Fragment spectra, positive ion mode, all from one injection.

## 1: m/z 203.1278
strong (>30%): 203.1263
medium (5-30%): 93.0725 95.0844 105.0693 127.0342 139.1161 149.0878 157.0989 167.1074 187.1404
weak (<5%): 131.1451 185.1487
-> Ion formula C10H19O4+; adduct and structure open. tR 3.5 min.

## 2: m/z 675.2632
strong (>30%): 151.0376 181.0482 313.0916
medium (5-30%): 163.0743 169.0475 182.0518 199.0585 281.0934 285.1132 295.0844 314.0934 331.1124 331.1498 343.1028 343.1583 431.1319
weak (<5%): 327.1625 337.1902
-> Tentatively COc1cc(CC(CO)C(CO)Cc2ccc(OC3OC(COC(=O)c4ccc(O)c(OC)c4)C(O)C(O)C3O)c(OC)c2)ccc1O or a related isomer (C34H42O14, [M+H]+). Class: Lignan glycosides. Confidence 0.56. tR 3.5 min.
Peak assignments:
431.1319 = C22H23O9+
343.1583 = C13H27O10+
343.1028 = C15H19O9+
331.1498 = C26H19+
331.1124 = C25H15O+
327.1625 = C13H27O9+
313.0916 = C14H17O8+
285.1132 = C17H17O4+
281.0934 = C21H13O+
199.0585 = C9H11O5+
181.0482 = C9H9O4+
163.0743 = C10H11O2+
151.0376 = C8H7O3+
Candidates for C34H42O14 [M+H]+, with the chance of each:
COc1cc(CC(CO)C(CO)Cc2ccc(OC3OC(COC(=O)c4ccc(O)c(OC)c4)C(O)C(O)C3O)c(OC)c2)ccc1O: 56%
none of these: 44%

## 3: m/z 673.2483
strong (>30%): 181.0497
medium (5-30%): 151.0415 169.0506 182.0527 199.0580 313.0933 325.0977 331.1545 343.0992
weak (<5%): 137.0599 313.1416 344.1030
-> Best ion formula, uncertain: C34H41O14+. Confidence 0.88. tR 3.5 min.
Peak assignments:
343.0992 = C15H19O9+
331.1545 = C19H23O5+
313.0933 = C14H17O8+
181.0497 = C9H9O4+
169.0506 = C8H9O4+

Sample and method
Organism: Homo sapiens
Acquired on: maXis
Preparation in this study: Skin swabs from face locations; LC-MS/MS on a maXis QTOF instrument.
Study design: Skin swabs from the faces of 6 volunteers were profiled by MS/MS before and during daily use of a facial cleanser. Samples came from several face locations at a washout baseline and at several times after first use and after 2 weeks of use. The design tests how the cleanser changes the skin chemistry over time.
This injection: treatment: Colgate facial cleanser; material: facial skin swab; time: day 1, 24 hours after first use
Project: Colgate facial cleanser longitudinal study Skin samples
Keywords: Facial cleanser, skin, temporal
MassIVE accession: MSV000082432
